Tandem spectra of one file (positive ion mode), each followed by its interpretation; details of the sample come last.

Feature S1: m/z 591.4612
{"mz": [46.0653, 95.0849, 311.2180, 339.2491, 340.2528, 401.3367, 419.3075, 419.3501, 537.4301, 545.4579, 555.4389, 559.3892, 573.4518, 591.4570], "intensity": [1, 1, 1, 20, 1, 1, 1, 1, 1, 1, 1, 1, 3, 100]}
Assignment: Fragments with one fitting formula: 95.0849 C7H11+, 46.0653 C2H8N+.

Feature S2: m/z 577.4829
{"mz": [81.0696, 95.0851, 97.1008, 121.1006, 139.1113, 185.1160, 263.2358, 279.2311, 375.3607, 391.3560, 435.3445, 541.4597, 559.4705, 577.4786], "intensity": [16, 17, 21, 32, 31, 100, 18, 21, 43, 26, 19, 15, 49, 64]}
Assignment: Ion formula probably C36H65O5+.
Peak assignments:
- 577.4786 precursor
- 559.4705 C36H63O4+ loss of H2O
- 541.4597 C36H61O3+ loss of 2 H2O
- 435.3445 C27H47O4+
- 391.3560 C26H47O2+
- 375.3607 C26H47O+
- 279.2311 C18H31O2+
- 263.2358 C18H31O+
- 185.1160 C10H17O3+
- 139.1113 C9H15O+
- 121.1006 C9H13+
- 97.1008 C7H13+
- 95.0851 C7H11+
- 81.0696 C6H9+

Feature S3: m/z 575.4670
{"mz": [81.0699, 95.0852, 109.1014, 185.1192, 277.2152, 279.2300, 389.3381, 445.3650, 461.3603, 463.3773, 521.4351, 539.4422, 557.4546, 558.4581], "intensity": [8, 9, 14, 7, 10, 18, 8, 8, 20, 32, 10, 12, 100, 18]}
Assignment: Ion formula probably C36H63O5+. This spectrum alone may not be enough to confirm it.
Peak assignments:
- 557.4546 C36H61O4+ loss of H2O
- 539.4422 C36H59O3+ loss of 2 H2O
- 521.4351 C36H57O2+ loss of 3 H2O
- 463.3773 C29H51O4+
- 461.3603 C29H49O4+
- 445.3650 C29H49O3+
- 279.2300 C18H31O2+
- 277.2152 C18H29O2+
- 109.1014 C8H13+
- 95.0852 C7H11+
- 81.0699 C6H9+

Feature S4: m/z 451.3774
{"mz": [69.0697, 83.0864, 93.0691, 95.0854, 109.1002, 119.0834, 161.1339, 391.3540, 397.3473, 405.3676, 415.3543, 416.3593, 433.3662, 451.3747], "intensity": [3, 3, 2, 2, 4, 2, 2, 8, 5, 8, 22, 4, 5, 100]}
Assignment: Ion formula probably C28H51O4+.
Candidates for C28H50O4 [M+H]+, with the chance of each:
- ergosta-3beta,5alpha,6beta,25-tetrol, CC(CCC(C)C(C)(C)O)C1CCC2C3CC(O)C4(O)CC(O)CCC4(C)C3CCC12C, p=0.21
- CC(C)C(C)CCC(C)C1CCC2C3CC(O)C4(O)CC(O)CCC4(C)C3CCC12CO, p=0.09
- CC(C)C(C)CCC(C)C1CCC2C3CC(O)C4(O)CC(O)CCC4(C)C3C(O)CC12C, p=0.06
- CC(C)C(C)CCC(C)C1CCC2C3C(O)C(O)C4(O)CC(O)CCC4(C)C3CCC12C, p=0.05
- not listed, p=0.59
Peak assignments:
- 451.3747 precursor
- 433.3662 C28H49O3+ loss of H2O
- 415.3543 C28H47O2+ loss of 2 H2O
- 109.1002 C8H13+
- 95.0854 C7H11+
- 93.0691 C7H9+
- 69.0697 C5H9+

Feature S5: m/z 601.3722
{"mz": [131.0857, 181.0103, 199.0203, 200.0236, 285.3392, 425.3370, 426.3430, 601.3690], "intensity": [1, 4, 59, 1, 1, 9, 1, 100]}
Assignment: Likely formula C33H54O8 ([M+Na]+, ion C33H54NaO8+).
Candidates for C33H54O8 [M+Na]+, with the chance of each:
- CC(C)CC(=O)CC(C)C1CCC2C3CCC4CC(OC5OC(C(=O)O)C(O)C(O)C5O)CCC4(C)C3CCC12C, p=0.12
- not listed, p=0.88
Peak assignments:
- 601.3690 precursor
- 425.3370 C27H46NaO2+
- 199.0203 C6H8NaO6+
- 181.0103 C6H6NaO5+

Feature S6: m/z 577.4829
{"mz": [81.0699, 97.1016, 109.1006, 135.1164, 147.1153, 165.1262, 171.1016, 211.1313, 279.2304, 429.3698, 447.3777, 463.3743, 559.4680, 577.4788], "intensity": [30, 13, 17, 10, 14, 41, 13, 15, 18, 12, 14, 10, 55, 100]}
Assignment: Ion formula probably C36H65O5+.
Peak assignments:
- 577.4788 precursor
- 429.3698 C29H49O2+
- 279.2304 C18H31O2+
- 171.1016 C9H15O3+
- 165.1262 C11H17O+
- 135.1164 C10H15+
- 109.1006 C8H13+
- 97.1016 C7H13+
- 81.0699 C6H9+

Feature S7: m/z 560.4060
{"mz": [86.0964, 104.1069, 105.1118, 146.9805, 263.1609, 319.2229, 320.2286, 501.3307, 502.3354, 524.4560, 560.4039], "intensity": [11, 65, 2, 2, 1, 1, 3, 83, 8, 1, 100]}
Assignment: Probably LPC O-20:0, C28H60NO6P, as [M+Na]+.
Peak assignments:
- 560.4039 precursor
- 501.3307 C25H51NaO6P+ loss of C3H9N
- 104.1069 C5H14NO+
- 86.0964 C5H12N+

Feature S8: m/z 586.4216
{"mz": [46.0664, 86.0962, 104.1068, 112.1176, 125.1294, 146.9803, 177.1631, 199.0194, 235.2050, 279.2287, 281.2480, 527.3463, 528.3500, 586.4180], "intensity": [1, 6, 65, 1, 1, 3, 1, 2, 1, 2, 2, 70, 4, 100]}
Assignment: Probably LPC O-22:1, C30H62NO6P, as [M+Na]+.
Peak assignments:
- 586.4180 precursor
- 527.3463 C27H53NaO6P+ loss of C3H9N
- 104.1068 C5H14NO+
- 86.0962 C5H12N+

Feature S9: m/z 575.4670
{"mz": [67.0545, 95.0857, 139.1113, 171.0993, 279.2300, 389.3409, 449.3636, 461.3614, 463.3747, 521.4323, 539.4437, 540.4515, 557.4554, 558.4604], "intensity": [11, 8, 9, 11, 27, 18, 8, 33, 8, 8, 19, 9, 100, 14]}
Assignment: Tentatively the lipid FA 36:5;O3 (C36H62O5, [M+H]+).
Peak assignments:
- 557.4554 C36H61O4+ loss of H2O
- 539.4437 C36H59O3+ loss of 2 H2O
- 521.4323 C36H57O2+ loss of 3 H2O
- 461.3614 C29H49O4+
- 389.3409 C26H45O2+
- 279.2300 C18H31O2+
- 139.1113 C9H15O+
- 95.0857 C7H11+
- 67.0545 C5H7+

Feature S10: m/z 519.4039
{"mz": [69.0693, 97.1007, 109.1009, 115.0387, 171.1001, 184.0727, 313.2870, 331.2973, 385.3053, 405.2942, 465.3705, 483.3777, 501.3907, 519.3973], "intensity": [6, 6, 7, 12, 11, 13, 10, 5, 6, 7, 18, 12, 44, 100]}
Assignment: Precursor loses 3 H2O to 465.3705. Fragments with one fitting formula: 115.0387 C5H7O3+, 109.1009 C8H13+, 97.1007 C7H13+, 69.0693 C5H9+.

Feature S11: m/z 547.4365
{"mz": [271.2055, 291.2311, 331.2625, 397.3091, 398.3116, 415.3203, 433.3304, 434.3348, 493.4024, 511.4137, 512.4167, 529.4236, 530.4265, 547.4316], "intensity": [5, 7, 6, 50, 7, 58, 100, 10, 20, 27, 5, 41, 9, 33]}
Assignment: Precursor loses H2O to 529.4236, 2 H2O to 511.4137, 3 H2O to 493.4024.

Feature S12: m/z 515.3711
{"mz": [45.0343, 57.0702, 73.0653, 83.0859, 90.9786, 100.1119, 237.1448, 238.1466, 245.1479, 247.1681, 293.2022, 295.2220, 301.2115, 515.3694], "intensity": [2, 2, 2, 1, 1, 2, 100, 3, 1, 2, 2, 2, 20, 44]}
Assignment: Ion formula probably C30H52NaO5+.
Peak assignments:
- 515.3694 precursor
- 237.1448 C12H22NaO3+

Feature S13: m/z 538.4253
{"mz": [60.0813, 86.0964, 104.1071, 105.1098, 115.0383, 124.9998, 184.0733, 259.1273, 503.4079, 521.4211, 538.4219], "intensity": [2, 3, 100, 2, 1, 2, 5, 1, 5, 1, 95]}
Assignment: Likely formula C28H60NO6P ([M+H]+, ion C28H61NO6P+). Likely class: Glycerophospholipids.
Peak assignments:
- 538.4219 precursor
- 184.0733 C5H15NO4P+
- 104.1071 C5H14NO+

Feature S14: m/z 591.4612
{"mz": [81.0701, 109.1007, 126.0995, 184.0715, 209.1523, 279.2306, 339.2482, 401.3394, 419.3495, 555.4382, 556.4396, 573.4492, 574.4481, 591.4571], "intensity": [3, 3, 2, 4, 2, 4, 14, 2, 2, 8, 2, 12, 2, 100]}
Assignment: Ion formula probably C36H63O6+.
Peak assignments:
- 591.4571 precursor
- 573.4492 C36H61O5+ loss of H2O
- 555.4382 C36H59O4+ loss of 2 H2O
- 419.3495 C27H47O3+
- 401.3394 C27H45O2+
- 279.2306 C18H31O2+
- 209.1523 C13H21O2+
- 109.1007 C8H13+
- 81.0701 C6H9+

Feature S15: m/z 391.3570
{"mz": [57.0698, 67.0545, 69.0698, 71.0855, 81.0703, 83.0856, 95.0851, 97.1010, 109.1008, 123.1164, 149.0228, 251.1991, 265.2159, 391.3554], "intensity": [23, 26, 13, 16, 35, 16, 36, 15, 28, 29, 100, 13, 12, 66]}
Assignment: Ion formula C26H47O2+; adduct and structure open. Likely class: Fatty Acyls.
Peak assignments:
- 391.3554 precursor
- 265.2159 C17H29O2+
- 251.1991 C16H27O2+
- 123.1164 C9H15+
- 109.1008 C8H13+
- 97.1010 C7H13+
- 95.0851 C7H11+
- 83.0856 C6H11+
- 81.0703 C6H9+
- 71.0855 C5H11+
- 69.0698 C5H9+
- 67.0545 C5H7+
- 57.0698 C4H9+

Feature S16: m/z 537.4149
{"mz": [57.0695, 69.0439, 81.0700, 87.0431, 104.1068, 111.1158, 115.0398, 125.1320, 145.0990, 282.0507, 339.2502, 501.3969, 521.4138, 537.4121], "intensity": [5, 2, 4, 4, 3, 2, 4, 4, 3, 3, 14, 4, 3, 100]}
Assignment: Fragments with one fitting formula: 125.1320 C9H17+, 104.1068 C5H14NO+, 81.0700 C6H9+, 69.0439 C3H5N2+, 57.0695 C4H9+. Often a marker: 104.1068 (choline); isomers are possible.

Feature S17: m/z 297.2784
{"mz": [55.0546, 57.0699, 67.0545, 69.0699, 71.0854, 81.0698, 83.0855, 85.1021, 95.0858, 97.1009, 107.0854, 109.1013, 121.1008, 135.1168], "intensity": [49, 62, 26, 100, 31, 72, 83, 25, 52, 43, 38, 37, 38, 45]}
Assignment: Tentatively the lipid FA 18:1 methyl ester (C19H36O2, [M+H]+).
Peak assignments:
- 135.1168 C10H15+
- 121.1008 C9H13+
- 109.1013 C8H13+
- 107.0854 C8H11+
- 97.1009 C7H13+
- 95.0858 C7H11+
- 83.0855 C6H11+
- 81.0698 C6H9+
- 71.0854 C5H11+
- 69.0699 C5H9+
- 67.0545 C5H7+
- 57.0699 C4H9+
- 55.0546 C4H7+

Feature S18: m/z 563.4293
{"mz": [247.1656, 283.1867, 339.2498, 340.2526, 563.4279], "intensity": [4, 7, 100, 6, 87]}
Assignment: Ion formula probably C32H60NaO6+.
Peak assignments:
- 563.4279 precursor
- 339.2498 C18H36NaO4+
- 283.1867 C14H28NaO4+

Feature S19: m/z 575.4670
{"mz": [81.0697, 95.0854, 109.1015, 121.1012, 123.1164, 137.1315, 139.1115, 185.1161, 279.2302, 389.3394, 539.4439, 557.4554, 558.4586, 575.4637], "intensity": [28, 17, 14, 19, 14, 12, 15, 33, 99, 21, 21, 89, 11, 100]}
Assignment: Ion formula probably C36H63O5+. This spectrum alone may not be enough to confirm it.
Peak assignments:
- 575.4637 precursor
- 557.4554 C36H61O4+ loss of H2O
- 539.4439 C36H59O3+ loss of 2 H2O
- 389.3394 C26H45O2+
- 279.2302 C18H31O2+
- 185.1161 C10H17O3+
- 139.1115 C9H15O+
- 137.1315 C10H17+
- 123.1164 C9H15+
- 121.1012 C9H13+
- 109.1015 C8H13+
- 95.0854 C7H11+
- 81.0697 C6H9+

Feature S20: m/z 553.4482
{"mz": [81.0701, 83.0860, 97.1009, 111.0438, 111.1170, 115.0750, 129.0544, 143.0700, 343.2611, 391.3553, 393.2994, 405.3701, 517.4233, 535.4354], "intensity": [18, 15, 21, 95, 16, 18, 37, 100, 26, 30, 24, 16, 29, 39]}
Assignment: Candidate ion formulas, none certain: C33H61O6+, score 0.80; C32H62N2O3P+, score 0.13. If right, neutral C33H60O6, [M+H]+. If C33H61O6+: assigned ions: 535.4354 C33H59O5+, 517.4233 C33H57O4+, 405.3701 C27H49O2+, 393.2994 C24H41O4+, 391.3553 C26H47O2+, 143.0700 C7H11O3+, 129.0544 C6H9O3+, 115.0750 C6H11O2+, 111.1170 C8H15+, 111.0438 C6H7O2+, 97.1009 C7H13+, 83.0860 C6H11+, 81.0701 C6H9+. Precursor loses H2O to 535.4354.

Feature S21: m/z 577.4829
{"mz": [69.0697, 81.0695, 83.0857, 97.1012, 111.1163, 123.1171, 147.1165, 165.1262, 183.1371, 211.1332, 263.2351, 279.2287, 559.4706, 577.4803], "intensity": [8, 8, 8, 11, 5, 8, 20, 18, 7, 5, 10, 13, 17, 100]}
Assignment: Ion formula probably C36H65O5+.
Peak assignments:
- 577.4803 precursor
- 559.4706 C36H63O4+ loss of H2O
- 211.1332 C12H19O3+
- 183.1371 C11H19O2+
- 165.1262 C11H17O+
- 147.1165 C11H15+
- 123.1171 C9H15+
- 111.1163 C8H15+
- 97.1012 C7H13+
- 83.0857 C6H11+
- 81.0695 C6H9+
- 69.0697 C5H9+

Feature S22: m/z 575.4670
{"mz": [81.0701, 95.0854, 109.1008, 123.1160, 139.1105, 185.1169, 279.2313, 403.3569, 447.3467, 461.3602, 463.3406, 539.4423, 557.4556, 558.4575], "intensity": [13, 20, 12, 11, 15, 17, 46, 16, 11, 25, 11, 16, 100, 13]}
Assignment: Ion formula probably C36H63O5+. This spectrum alone may not be enough to confirm it.
Peak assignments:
- 557.4556 C36H61O4+ loss of H2O
- 539.4423 C36H59O3+ loss of 2 H2O
- 463.3406 C28H47O5+
- 461.3602 C29H49O4+
- 447.3467 C28H47O4+
- 403.3569 C27H47O2+
- 279.2313 C18H31O2+
- 185.1169 C10H17O3+
- 139.1105 C9H15O+
- 123.1160 C9H15+
- 109.1008 C8H13+
- 95.0854 C7H11+
- 81.0701 C6H9+

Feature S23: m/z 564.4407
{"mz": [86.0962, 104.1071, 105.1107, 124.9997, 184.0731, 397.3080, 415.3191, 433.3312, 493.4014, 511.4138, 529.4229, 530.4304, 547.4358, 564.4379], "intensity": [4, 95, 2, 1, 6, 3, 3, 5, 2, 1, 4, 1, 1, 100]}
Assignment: Likely formula C30H62NO6P ([M+H]+, ion C30H63NO6P+). Likely class: Glycerophospholipids.
Peak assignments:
- 564.4379 precursor
- 184.0731 C5H15NO4P+
- 104.1071 C5H14NO+

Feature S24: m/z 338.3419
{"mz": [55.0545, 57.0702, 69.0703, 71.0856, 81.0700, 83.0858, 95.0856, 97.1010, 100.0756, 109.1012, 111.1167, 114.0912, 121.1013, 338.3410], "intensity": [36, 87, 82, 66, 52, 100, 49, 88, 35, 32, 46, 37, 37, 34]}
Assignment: Likely formula C22H43NO ([M+H]+, ion C22H44NO+). Likely class: Fatty Acyls.
Peak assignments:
- 338.3410 precursor
- 121.1013 C9H13+
- 114.0912 C6H12NO+
- 111.1167 C8H15+
- 109.1012 C8H13+
- 100.0756 C5H10NO+
- 97.1010 C7H13+
- 95.0856 C7H11+
- 83.0858 C6H11+
- 81.0700 C6H9+
- 71.0856 C5H11+
- 69.0703 C5H9+
- 57.0702 C4H9+
- 55.0545 C4H7+

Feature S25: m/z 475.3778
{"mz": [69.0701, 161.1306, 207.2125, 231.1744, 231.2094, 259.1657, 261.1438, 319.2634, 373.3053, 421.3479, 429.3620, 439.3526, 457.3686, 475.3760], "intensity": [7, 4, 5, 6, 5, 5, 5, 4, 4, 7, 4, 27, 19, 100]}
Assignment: Ion formula probably C30H51O4+.

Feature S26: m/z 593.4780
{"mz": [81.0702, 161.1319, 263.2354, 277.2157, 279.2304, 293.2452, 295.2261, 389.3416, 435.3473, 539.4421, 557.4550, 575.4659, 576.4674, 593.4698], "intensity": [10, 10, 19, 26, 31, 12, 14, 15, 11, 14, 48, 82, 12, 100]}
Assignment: Precursor loses H2O to 575.4659, 2 H2O to 557.4550. Fragments with one fitting formula: 161.1319 C12H17+, 81.0702 C6H9+.

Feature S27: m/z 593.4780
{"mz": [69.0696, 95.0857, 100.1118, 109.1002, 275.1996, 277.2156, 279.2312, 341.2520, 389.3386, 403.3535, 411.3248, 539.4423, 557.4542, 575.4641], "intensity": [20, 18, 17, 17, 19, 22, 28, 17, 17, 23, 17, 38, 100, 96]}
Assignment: Ion formula probably C36H65O6+.
Candidates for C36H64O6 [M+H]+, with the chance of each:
- CCCCCCCCCCCC=CCCC(O)C(O)CCC(O)C1CCC(CCCCCCCC2=CC(C)OC2=O)O1, p=0.14
- CCCCCCCCCCCCC(O)C(O)CCC=CCCC=CCCC(O)CCCCCC(O)C1=CC(C)OC1=O, p=0.06
- calamistrin E, CCCCCCCCCC=CCCC(O)C1CCC(C(O)CCCCCCCCCC(O)CCC2=CC(C)OC2=O)O1, p=0.05
- not listed, p=0.75
Peak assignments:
- 575.4641 C36H63O5+ loss of H2O
- 557.4542 C36H61O4+ loss of 2 H2O
- 539.4423 C36H59O3+ loss of 3 H2O
- 279.2312 C18H31O2+
- 277.2156 C18H29O2+
- 275.1996 C18H27O2+
- 109.1002 C8H13+
- 95.0857 C7H11+
- 69.0696 C5H9+

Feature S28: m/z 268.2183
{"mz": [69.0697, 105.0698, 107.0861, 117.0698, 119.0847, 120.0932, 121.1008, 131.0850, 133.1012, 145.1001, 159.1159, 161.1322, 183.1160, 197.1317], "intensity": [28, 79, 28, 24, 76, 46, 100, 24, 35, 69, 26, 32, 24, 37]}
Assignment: Unassigned.

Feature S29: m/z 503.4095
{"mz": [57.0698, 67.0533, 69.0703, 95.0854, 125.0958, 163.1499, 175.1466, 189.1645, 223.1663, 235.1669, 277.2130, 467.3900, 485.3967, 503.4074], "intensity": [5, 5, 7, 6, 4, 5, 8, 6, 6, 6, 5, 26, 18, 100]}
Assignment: Ion formula probably C32H55O4+.

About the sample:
Organism: Homo sapiens
Instrument: 6545 Q-TOF LC/MS
Study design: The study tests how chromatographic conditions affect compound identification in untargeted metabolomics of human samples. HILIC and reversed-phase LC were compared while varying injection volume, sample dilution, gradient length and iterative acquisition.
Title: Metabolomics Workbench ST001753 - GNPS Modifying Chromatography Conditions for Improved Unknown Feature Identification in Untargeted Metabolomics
